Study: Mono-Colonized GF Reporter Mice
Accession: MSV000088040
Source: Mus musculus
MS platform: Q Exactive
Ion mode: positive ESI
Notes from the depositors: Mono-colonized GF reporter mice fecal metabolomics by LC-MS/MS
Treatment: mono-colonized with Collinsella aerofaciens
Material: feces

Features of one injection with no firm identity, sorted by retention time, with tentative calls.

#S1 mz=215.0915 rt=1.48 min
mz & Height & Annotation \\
80.948 & 16 &  \\
81.070 & 100 & C6H9+ \\
82.073 & 7 &  \\
83.049 & 5 & C5H7O+ \\
91.054 & 6 & C7H7+ \\
93.070 & 9 & C7H9+ \\
95.049 & 15 & C6H7O+ \\
95.086 & 9 & C7H11+ \\
97.065 & 21 & C6H9O+ \\
107.086 & 12 & C8H11+ \\
109.065 & 94 & C7H9O+ \\
111.044 & 7 & C6H7O2+ \\
111.081 & 6 & C7H11O+ \\
113.096 & 7 & C7H13O+ \\
123.081 & 20 &  \\
127.076 & 13 & C7H11O2+ (C3H4O3 lost) \\
137.060 & 27 & C8H9O2+ (C2H6O3 lost) \\
137.097 & 6 &  \\
151.075 & 21 & C9H11O2+ (CH2O2 + H2O lost) \\
155.070 & 19 & C8H11O3+ (C2H4O2 lost) \\
161.096 & 9 &  \\
169.086 & 25 & C9H13O3+ (CH2O2 lost) \\
171.065 & 7 & C8H11O4+ (C2H4O lost) \\
179.070 & 21 & C10H11O3+ (2 H2O lost) \\
179.106 & 6 &  \\
192.978 & 7 &  \\
197.081 & 8 & C10H13O4+ (H2O lost) \\
215.091 & 13 & C10H15O5+ precursor \\
Interpretation: Likely formula C10H14O5 ([M+H]+, ion C10H15O5+). Estimated probability 0.85.

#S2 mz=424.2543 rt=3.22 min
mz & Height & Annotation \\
55.055 & 15 & C4H7+ \\
57.034 & 17 & C3H5O+ \\
59.050 & 25 & C3H7O+ \\
67.055 & 13 & C5H7+ \\
69.070 & 10 & C5H9+ \\
71.049 & 17 & C4H7O+ \\
73.065 & 18 & C4H9O+ \\
79.054 & 9 & C6H7+ \\
83.049 & 15 & C5H7O+ \\
85.029 & 17 & C4H5O2+ \\
93.070 & 16 & C7H9+ \\
95.086 & 36 & C7H11+ \\
97.065 & 100 & C6H9O+ \\
99.044 & 58 & C5H7O2+ \\
99.081 & 13 & C6H11O+ \\
101.060 & 47 & C5H9O2+ \\
109.065 & 16 & C7H9O+ \\
111.044 & 10 & C6H7O2+ \\
111.081 & 29 & C7H11O+ \\
113.060 & 39 & C6H9O2+ \\
115.076 & 50 & C6H11O2+ \\
121.101 & 12 &  \\
123.042 & 9 &  \\
123.081 & 59 &  \\
125.060 & 15 & C7H9O2+ \\
131.071 & 20 & C6H11O3+ \\
137.097 & 17 &  \\
139.076 & 13 & C8H11O2+ \\
Interpretation: Likely formula C19H34O9 ([M+NH4]+, ion C19H38NO9+). Estimated probability 0.86.

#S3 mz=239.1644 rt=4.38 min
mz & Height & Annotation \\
69.070 & 13 & C5H9+ \\
81.070 & 6 & C6H9+ \\
83.086 & 7 & C6H11+ \\
89.060 & 9 &  \\
93.070 & 6 & C7H9+ \\
95.086 & 10 & C7H11+ \\
97.101 & 7 & C7H13+ \\
99.044 & 12 & C5H7O2+ \\
100.112 & 5 &  \\
101.060 & 9 & C5H9O2+ \\
107.086 & 11 & C8H11+ \\
109.065 & 7 & C7H9O+ \\
109.101 & 10 & C8H13+ \\
113.060 & 6 & C6H9O2+ \\
119.086 & 5 & C9H11+ \\
121.101 & 34 &  \\
123.081 & 100 &  \\
123.117 & 12 & C9H15+ \\
124.084 & 8 &  \\
125.097 & 6 & C8H13O+ \\
133.087 & 6 &  \\
135.117 & 6 & C10H15+ \\
139.112 & 9 & C9H15O+ \\
163.112 & 10 & C11H15O+ (C3H8O2 lost) \\
163.148 & 7 & C12H19+ (C2H4O3 lost) \\
165.128 & 6 & C11H17O+ (C3H6O2 lost) \\
203.180 & 6 &  \\
221.190 & 7 &  \\
Interpretation: Likely formula C14H22O3 ([M+H]+, ion C14H23O3+). Estimated probability 0.82.

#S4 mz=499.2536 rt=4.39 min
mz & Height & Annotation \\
74.097 & 16 &  \\
90.977 & 10 &  \\
91.889 & 14 &  \\
95.086 & 11 & C7H11+ \\
97.065 & 29 & C6H9O+ \\
99.044 & 20 & C5H7O2+ \\
101.060 & 10 & C5H9O2+ \\
109.102 & 18 & C8H13+ \\
111.081 & 18 & C7H11O+ \\
113.060 & 13 & C6H9O2+ \\
121.063 & 10 & C6H10NaO+ \\
121.102 & 16 &  \\
123.042 & 100 & C5H8NaO2+ \\
123.081 & 55 &  \\
123.117 & 12 & C9H15+ \\
125.097 & 12 & C8H13O+ \\
137.058 & 44 & C6H10NaO2+ \\
137.097 & 19 &  \\
158.965 & 11 &  \\
165.052 & 12 & C7H10NaO3+ \\
169.087 & 13 & C9H13O3+ \\
179.106 & 12 & C11H15O2+ \\
181.084 & 32 & C8H14NaO3+ \\
195.101 & 10 & C9H16NaO3+ \\
197.079 & 29 & C8H14NaO4+ \\
255.121 & 16 & C11H20NaO5+ \\
295.152 & 14 & C14H24NaO5+ \\
353.966 & 10 &  \\
Interpretation: Best ion formula, uncertain: C23H40NaO10+. Estimated probability 0.59.

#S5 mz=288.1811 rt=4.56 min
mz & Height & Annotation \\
55.055 & 19 & C4H7+ \\
57.034 & 13 & C3H5O+ \\
69.070 & 11 & C5H9+ \\
73.065 & 13 & C4H9O+ \\
81.070 & 17 & C6H9+ \\
83.086 & 15 & C6H11+ \\
90.977 & 94 &  \\
93.070 & 13 & C7H9+ \\
95.086 & 30 & C7H11+ \\
97.065 & 48 & C6H9O+ \\
99.044 & 100 & C5H7O2+ \\
99.081 & 23 & C6H11O+ \\
101.060 & 17 & C5H9O2+ \\
107.086 & 23 & C8H11+ \\
109.101 & 29 & C8H13+ \\
111.081 & 22 & C7H11O+ \\
113.060 & 11 & C6H9O2+ \\
115.076 & 15 & C6H11O2+ \\
119.086 & 12 & C9H11+ \\
121.102 & 19 &  \\
123.081 & 21 &  \\
123.117 & 13 & C9H15+ \\
135.117 & 14 & C10H15+ \\
137.097 & 12 &  \\
151.112 & 10 & C10H15O+ \\
151.148 & 13 & C11H19+ \\
220.935 & 28 &  \\
243.211 & 37 &  \\
Interpretation: Best ion formula, uncertain: C14H26NO5+. Estimated probability 0.59.

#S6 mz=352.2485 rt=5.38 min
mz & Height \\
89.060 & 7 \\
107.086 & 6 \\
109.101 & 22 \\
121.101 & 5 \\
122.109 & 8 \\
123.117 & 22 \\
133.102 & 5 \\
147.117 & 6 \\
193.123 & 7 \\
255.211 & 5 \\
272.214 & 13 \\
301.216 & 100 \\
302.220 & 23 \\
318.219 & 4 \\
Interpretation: Best ion formula, uncertain: C20H34NO4+.

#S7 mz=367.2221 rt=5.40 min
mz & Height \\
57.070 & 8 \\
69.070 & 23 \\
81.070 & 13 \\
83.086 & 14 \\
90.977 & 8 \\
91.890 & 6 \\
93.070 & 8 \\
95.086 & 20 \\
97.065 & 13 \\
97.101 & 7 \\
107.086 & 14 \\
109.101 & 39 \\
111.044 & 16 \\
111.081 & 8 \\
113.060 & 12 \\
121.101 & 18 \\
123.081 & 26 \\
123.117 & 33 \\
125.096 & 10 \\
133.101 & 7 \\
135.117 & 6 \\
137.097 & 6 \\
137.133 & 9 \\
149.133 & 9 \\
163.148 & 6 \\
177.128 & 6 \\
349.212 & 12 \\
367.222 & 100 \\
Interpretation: Losses from the precursor: H2O to 349.212. Formula candidates: C19H31N2O5+ 0.88. If right, neutral C19H30N2O5, [M+H]+. Under C19H31N2O5+: fragments: 349.212 C19H29N2O4+, 177.128 C12H17O+, 163.148 C12H19+, 149.133 C11H17+, 137.133 C10H17+, 135.117 C10H15+, 133.101 C10H13+, 125.096 C8H13O+, 123.117 C9H15+, 113.060 C6H9O2+, 111.081 C7H11O+, 111.044 C6H7O2+, 109.101 C8H13+, 107.086 C8H11+, 97.101 C7H13+, 97.065 C6H9O+, 95.086 C7H11+, 93.070 C7H9+, 83.086 C6H11+, 81.070 C6H9+, 69.070 C5H9+, 57.070 C4H9+.

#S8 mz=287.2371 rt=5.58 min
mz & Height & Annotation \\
80.948 & 6 &  \\
81.070 & 11 & C6H9+ \\
82.945 & 10 &  \\
83.086 & 5 & C6H11+ \\
90.977 & 65 &  \\
95.086 & 6 & C7H11+ \\
97.101 & 7 & C7H13+ \\
105.070 & 7 & C8H9+ \\
109.101 & 29 & C8H13+ \\
121.101 & 6 &  \\
123.117 & 46 & C9H15+ \\
124.120 & 8 &  \\
127.112 & 5 & C8H15O+ \\
131.086 & 5 & C10H11+ \\
133.101 & 9 & C10H13+ \\
135.117 & 5 & C10H15+ \\
147.117 & 14 & C11H15+ \\
149.133 & 9 & C11H17+ \\
159.117 & 8 & C12H15+ \\
161.133 & 7 & C12H17+ \\
173.133 & 7 & C13H17+ \\
179.144 & 5 & C12H19O+ \\
187.149 & 6 & C14H19+ \\
220.934 & 18 &  \\
256.219 & 7 & C19H28+• \\
257.226 & 5 & C19H29+ (CH2O lost) \\
269.227 & 6 & C20H29+ (H2O lost) \\
287.237 & 100 & C20H31O+ precursor \\
Interpretation: Composition C20H31O+; not identified further. Estimated probability 1.00.
Possible structures for C20H30O [M+H]+ (probability): Dehydroabietinol, CC(C)c1ccc2c(c1)CCC1C(C)(CO)CCCC21C (0.14); CCc1c(C)ccc2c1CCC1C(C)(CO)CCCC21C (0.05); CC(C=CC1(C)CCCC(C)=C1C)=CC=CC(C)=CCO (0.05); other (0.76)

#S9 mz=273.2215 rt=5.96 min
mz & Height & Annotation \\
80.948 & 29 &  \\
88.076 & 15 &  \\
90.977 & 100 &  \\
91.889 & 27 &  \\
95.086 & 17 & C7H11+ \\
97.065 & 18 & C6H9O+ \\
97.101 & 21 & C7H13+ \\
109.065 & 18 & C7H9O+ \\
109.101 & 19 & C8H13+ \\
121.101 & 19 &  \\
123.081 & 17 &  \\
123.117 & 18 & C9H15+ \\
127.963 & 15 &  \\
133.101 & 17 & C10H13+ \\
135.117 & 17 & C10H15+ \\
149.133 & 20 & C11H17+ \\
161.133 & 30 & C12H17+ \\
163.112 & 16 & C11H15O+ \\
173.133 & 23 & C13H17+ \\
175.148 & 18 & C13H19+ (C6H10O lost) \\
189.128 & 20 & C13H17O+ (C6H12 lost) \\
193.873 & 16 &  \\
197.240 & 15 &  \\
239.127 & 22 &  \\
245.226 & 20 & C18H29+ (CO lost) \\
255.211 & 28 & C19H27+ (H2O lost) \\
268.802 & 16 &  \\
273.221 & 75 & C19H29O+ precursor \\
Interpretation: Best ion formula, uncertain: C19H29O+. Estimated probability 0.82.
